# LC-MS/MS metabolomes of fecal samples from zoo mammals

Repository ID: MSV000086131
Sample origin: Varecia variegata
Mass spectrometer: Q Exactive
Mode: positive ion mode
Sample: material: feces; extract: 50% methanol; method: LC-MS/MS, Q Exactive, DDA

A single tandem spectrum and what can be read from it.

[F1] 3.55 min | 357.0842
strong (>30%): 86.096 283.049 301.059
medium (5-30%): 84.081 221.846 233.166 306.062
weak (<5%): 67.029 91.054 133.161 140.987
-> Small ions: 86.096 C5H12N+, 84.081 C5H10N+.
